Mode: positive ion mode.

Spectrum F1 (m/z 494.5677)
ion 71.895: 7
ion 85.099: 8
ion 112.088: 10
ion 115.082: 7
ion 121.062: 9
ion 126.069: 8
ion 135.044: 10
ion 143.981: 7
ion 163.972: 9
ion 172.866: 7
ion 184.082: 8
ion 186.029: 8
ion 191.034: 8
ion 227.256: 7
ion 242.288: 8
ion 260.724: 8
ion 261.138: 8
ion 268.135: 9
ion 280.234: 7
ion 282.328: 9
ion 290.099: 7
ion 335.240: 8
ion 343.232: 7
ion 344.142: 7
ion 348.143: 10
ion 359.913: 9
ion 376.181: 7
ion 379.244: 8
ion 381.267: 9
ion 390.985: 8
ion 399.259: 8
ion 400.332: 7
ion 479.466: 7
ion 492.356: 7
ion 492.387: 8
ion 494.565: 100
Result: Tentative composition C34H72N+. This scan alone may not settle the call. It comes off at 519 s.

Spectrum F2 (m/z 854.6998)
ion 78.063: 8
ion 95.084: 7
ion 110.102: 7
ion 135.083: 9
ion 138.054: 8 C7H8NO2+
ion 146.985: 6 C4H4O4P+
ion 165.173: 8
ion 184.074: 100
ion 185.073: 12
ion 196.131: 8
ion 204.092: 7
ion 227.203: 7
ion 235.117: 8
ion 252.259: 7
ion 264.264: 7
ion 283.016: 11
ion 289.987: 7
ion 292.302: 18
ion 310.317: 10
ion 312.319: 7
ion 337.288: 7
ion 339.284: 7
ion 362.270: 7 C22H36NO3+
ion 472.358: 9
ion 477.404: 8 C27H58O4P+
ion 493.362: 8 C26H54O6P+
ion 509.183: 7
ion 595.341: 7
ion 645.567: 7
ion 796.611: 7
ion 811.679: 7
ion 838.894: 8
ion 841.654: 7
ion 850.089: 6
ion 852.679: 9
ion 854.697: 21 C50H97NO7P+ (precursor)
Result: Tentative composition C50H97NO7P+. (p = 0.57). It comes off at 559 s.

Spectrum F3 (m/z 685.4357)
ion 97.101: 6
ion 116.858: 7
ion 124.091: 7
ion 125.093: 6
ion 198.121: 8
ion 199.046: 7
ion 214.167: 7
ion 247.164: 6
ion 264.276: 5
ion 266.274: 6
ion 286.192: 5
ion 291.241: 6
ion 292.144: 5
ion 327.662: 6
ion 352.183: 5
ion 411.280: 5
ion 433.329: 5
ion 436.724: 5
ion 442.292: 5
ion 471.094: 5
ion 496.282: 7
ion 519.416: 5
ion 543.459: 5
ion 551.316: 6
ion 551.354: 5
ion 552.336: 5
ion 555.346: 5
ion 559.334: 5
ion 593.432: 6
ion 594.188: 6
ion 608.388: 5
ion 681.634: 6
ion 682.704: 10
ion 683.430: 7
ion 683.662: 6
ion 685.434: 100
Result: The ion is C42H63NaO4P+. This ion alone may not settle the call. It comes off at 638 s.

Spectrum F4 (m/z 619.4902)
ion 121.060: 9
ion 140.086: 9
ion 142.129: 10
ion 143.078: 12
ion 164.927: 10
ion 184.071: 14
ion 200.957: 8
ion 203.042: 9
ion 218.120: 9
ion 223.128: 9
ion 242.038: 9
ion 243.031: 12
ion 250.123: 10
ion 265.278: 8
ion 271.223: 9
ion 289.700: 10
ion 293.178: 7
ion 307.228: 10 C19H31O3+
ion 319.223: 12
ion 321.240: 100 C20H33O3+
ion 321.302: 9
ion 322.240: 24
ion 323.234: 9 C23H31O+
ion 335.196: 9
ion 339.233: 11 C23H31O2+
ion 342.304: 9
ion 343.280: 8
ion 346.210: 9
ion 347.265: 8
ion 373.087: 9
ion 377.276: 8
ion 378.261: 9
ion 379.283: 8 C23H39O4+
ion 463.141: 8
ion 516.354: 9
ion 617.476: 9
Result: Tentative composition C38H67O6+. This scan alone may not settle the call. (p = 0.80). It comes off at 467 s.

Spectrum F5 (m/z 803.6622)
ion 125.002: 8
ion 132.899: 7
ion 184.073: 100
ion 185.080: 13 C9H13O4+
ion 186.086: 7
ion 252.271: 10
ion 264.268: 15 C18H34N+
ion 271.960: 7
ion 282.281: 7
ion 327.187: 7
ion 344.917: 8
ion 365.227: 10
ion 378.865: 7
ion 398.152: 8
ion 433.084: 8
ion 433.949: 8
ion 468.999: 7
ion 487.130: 8
ion 499.208: 7
ion 506.174: 7
ion 507.239: 10
ion 509.242: 7
ion 574.149: 7
ion 590.588: 7 C39H76NO2+
ion 591.589: 8 C43H75+
ion 602.649: 7
ion 603.602: 7
ion 605.551: 7 C39H73O4+ (loss of C6H19N2O3P)
ion 608.053: 7
ion 661.603: 14
ion 704.317: 7
ion 710.095: 9
ion 719.480: 6
ion 783.666: 7
ion 785.676: 9
ion 800.611: 8
Result: C45H92N2O7P+; most likely C45H88NO7P as [M+NH4]+. No structure assigned. (p = 0.74). It comes off at 416 s.

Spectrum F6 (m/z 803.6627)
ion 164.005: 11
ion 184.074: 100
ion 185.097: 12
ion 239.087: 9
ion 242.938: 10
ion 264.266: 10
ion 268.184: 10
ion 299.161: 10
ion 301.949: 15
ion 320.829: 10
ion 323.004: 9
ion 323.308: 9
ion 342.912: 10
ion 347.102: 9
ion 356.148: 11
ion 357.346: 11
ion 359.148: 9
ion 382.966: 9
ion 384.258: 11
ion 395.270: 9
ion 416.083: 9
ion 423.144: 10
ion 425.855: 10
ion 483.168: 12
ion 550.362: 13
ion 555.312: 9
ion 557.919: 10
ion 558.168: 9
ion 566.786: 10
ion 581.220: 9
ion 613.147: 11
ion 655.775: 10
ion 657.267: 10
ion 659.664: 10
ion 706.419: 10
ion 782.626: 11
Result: Tentative composition C45H92N2O7P+. It comes off at 389 s.

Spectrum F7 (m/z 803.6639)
ion 98.983: 7 H4O4P+
ion 100.077: 9
ion 104.106: 20 C5H14NO+
ion 146.980: 9
ion 149.021: 6
ion 160.058: 6
ion 176.030: 6
ion 184.072: 100
ion 185.078: 11
ion 244.897: 7
ion 251.171: 7
ion 264.268: 12 C18H34N+
ion 265.269: 6
ion 283.324: 6
ion 310.299: 8
ion 341.294: 7 C23H37N2+
ion 357.342: 8
ion 359.208: 7 C17H32N2O4P+
ion 398.759: 7
ion 401.180: 8
ion 434.223: 7
ion 489.111: 8
ion 541.052: 7
ion 546.889: 7
ion 592.575: 8
ion 597.891: 8
ion 620.146: 6
ion 621.003: 7
ion 660.578: 6
ion 661.588: 9 C39H82O5P+ (loss of C6H10N2O2)
ion 662.609: 7 C42H80NO4+ (loss of C3H12NO3P)
ion 664.631: 6
ion 700.440: 7
ion 782.581: 7
ion 789.330: 6
ion 795.031: 6
Result: Likely the lipid SM 40:1;O3 (C45H91N2O7P, [M+H]+). (p = 0.74). It comes off at 406 s.

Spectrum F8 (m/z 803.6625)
ion 104.108: 16 C5H14NO+
ion 142.943: 9
ion 184.073: 100
ion 186.078: 7
ion 194.124: 7
ion 198.043: 7
ion 251.114: 6 C9H20N2O4P+
ion 264.270: 8 C18H34N+
ion 265.275: 7
ion 275.149: 7
ion 282.281: 8
ion 293.212: 7
ion 306.853: 8
ion 347.183: 8
ion 357.353: 8 C26H45+
ion 380.976: 6
ion 386.275: 6
ion 391.143: 7
ion 409.210: 6
ion 445.181: 7
ion 468.861: 6
ion 486.924: 7
ion 495.303: 7
ion 501.053: 7
ion 562.567: 6
ion 576.061: 7
ion 590.586: 12 C39H76NO2+
ion 602.592: 7
ion 617.021: 8
ion 638.707: 6
ion 661.615: 7
ion 663.642: 7 C42H83N2O3+ (loss of C3H9O4P)
ion 689.623: 6
ion 760.397: 6
ion 782.652: 9
ion 803.656: 8
Result: Tentatively the lipid SM 40:1;O3 (C45H91N2O7P, [M+H]+). (p = 0.64). It comes off at 417 s.

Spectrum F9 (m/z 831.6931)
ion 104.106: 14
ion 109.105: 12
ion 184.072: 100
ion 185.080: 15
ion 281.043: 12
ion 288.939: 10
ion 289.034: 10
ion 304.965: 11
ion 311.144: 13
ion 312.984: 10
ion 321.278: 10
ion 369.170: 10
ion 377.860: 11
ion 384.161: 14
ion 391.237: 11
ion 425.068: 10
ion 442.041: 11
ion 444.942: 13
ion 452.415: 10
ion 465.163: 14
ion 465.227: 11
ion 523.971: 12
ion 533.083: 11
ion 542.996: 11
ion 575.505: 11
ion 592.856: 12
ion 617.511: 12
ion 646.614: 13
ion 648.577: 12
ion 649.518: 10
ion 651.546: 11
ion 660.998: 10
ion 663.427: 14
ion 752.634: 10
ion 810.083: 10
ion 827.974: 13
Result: Tentatively the lipid SM 42:0;O4 (C47H97N2O8P, [M+H-H2O]+). It comes off at 379 s.

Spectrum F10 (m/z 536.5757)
ion 79.053: 6
ion 86.098: 5
ion 102.091: 5 C5H12NO+
ion 107.084: 6
ion 108.094: 5
ion 113.130: 6
ion 124.086: 6
ion 134.103: 5
ion 137.131: 5
ion 149.135: 5
ion 163.151: 5
ion 166.094: 6
ion 180.224: 5
ion 209.862: 5
ion 225.136: 5
ion 237.121: 5
ion 244.104: 5
ion 252.267: 12 C17H34N+
ion 256.267: 9
ion 258.939: 5
ion 264.268: 100 C18H34N+
ion 265.272: 13
ion 282.283: 17
ion 282.315: 6 C19H40N+
ion 284.297: 17
ion 285.296: 6
ion 286.316: 4
ion 425.385: 5
ion 426.347: 5
ion 437.230: 4
ion 475.421: 6
ion 489.326: 5
ion 515.329: 5
ion 520.505: 5
ion 521.552: 5
ion 536.578: 56 C36H74NO+ (precursor)
Result: Tentative composition C36H74NO+. (p = 0.57). It comes off at 561 s.

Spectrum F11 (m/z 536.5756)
ion 82.064: 10 C5H8N+
ion 93.073: 10
ion 99.115: 8
ion 109.107: 8
ion 127.156: 9
ion 133.103: 9
ion 137.098: 8
ion 141.069: 8
ion 165.097: 8
ion 205.124: 9
ion 209.195: 9
ion 212.257: 9
ion 224.005: 9
ion 225.967: 7
ion 252.268: 20 C17H34N+
ion 253.273: 13
ion 256.263: 9 C16H34NO+
ion 257.269: 10
ion 264.269: 99 C18H34N+
ion 264.305: 9
ion 265.270: 21
ion 279.210: 9
ion 282.282: 11
ion 283.281: 12
ion 284.292: 8
ion 286.320: 8
ion 295.166: 8
ion 325.126: 8
ion 336.358: 9
ion 338.373: 9
ion 399.315: 8
ion 406.260: 8
ion 491.336: 11
ion 520.516: 8
ion 534.594: 8
ion 536.576: 100 C36H74NO+ (precursor)
Result: Tentative composition C36H74NO+. This scan alone may not settle the call. (p = 0.68). It comes off at 553 s.
Structure candidates for C36H73NO [M+H]+, most likely first: 0.13 N-octadecyloctadecanamide, CCCCCCCCCCCCCCCCCCNC(=O)CCCCCCCCCCCCCCCCC | 0.05 16-methyl-N-(16-methylheptadecyl)heptadecanamide, CC(C)CCCCCCCCCCCCCCCNC(=O)CCCCCCCCCCCCCCC(C)C | 0.82 other

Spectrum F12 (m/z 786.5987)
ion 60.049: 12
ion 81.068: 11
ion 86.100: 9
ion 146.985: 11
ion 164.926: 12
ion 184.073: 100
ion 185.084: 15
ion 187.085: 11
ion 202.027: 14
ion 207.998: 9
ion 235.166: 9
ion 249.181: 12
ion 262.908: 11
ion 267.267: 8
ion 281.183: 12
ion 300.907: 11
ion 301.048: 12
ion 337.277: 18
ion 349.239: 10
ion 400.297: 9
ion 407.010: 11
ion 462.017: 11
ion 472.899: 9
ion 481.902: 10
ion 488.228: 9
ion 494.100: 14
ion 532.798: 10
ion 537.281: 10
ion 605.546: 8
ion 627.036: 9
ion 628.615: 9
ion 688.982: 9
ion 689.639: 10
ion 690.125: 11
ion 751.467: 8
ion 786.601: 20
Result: Tentative composition C44H85NO8P+. It comes off at 401 s.

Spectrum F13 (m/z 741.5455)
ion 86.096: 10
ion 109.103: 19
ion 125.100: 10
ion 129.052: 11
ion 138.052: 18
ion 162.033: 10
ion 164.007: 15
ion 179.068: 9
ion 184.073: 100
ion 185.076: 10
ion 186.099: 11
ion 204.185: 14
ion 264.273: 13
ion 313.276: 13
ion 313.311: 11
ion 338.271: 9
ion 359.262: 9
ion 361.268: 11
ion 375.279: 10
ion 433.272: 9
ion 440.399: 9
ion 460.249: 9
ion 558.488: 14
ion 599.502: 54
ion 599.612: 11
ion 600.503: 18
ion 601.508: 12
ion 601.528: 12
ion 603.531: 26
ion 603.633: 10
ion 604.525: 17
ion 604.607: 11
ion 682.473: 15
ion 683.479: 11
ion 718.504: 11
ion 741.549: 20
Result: Losses from the precursor: C3H9N to 682.473. Small ions: 86.096 C5H12N+. It comes off at 502 s.

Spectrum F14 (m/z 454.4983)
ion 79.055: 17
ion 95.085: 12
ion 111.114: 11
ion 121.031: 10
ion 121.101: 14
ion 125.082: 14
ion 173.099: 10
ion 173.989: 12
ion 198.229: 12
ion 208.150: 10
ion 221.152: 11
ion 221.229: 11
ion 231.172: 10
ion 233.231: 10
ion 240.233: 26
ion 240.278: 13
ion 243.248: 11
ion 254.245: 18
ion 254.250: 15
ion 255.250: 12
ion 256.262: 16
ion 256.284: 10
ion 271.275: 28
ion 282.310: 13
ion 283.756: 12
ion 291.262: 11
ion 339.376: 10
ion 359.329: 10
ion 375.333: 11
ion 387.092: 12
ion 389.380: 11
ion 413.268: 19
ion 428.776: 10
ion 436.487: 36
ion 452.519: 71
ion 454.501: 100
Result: Tentative composition C30H64NO+. This scan alone may not settle the call. Much of the strong signal is not assigned to this ion. It comes off at 602 s.

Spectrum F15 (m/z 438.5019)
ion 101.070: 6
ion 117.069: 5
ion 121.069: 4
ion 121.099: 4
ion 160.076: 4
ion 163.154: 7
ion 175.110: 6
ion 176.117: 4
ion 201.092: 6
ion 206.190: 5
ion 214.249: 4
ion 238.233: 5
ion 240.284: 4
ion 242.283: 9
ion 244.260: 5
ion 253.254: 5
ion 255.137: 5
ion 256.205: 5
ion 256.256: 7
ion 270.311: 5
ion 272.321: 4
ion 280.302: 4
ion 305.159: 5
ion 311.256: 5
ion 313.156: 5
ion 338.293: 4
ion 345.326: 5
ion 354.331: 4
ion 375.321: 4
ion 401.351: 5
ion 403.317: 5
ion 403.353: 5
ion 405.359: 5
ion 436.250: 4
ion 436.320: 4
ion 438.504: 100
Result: Tentative composition C30H64N+. This scan alone may not settle the call. It comes off at 554 s.

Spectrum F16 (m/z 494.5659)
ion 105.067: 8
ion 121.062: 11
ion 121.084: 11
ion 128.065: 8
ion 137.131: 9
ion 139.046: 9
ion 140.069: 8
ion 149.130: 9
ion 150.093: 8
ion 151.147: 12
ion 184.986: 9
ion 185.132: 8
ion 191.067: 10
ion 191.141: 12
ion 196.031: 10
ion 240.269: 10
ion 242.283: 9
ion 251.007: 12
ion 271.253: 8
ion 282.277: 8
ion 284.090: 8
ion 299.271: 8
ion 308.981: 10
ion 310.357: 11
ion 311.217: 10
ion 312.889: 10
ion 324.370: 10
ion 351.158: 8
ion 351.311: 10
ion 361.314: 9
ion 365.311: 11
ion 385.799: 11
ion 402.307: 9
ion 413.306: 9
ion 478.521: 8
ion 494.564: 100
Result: Tentative composition C34H72N+. It comes off at 512 s.

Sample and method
Acquired on: maXis
Run type: blank
Study: WinCF pH Experiments
MassIVE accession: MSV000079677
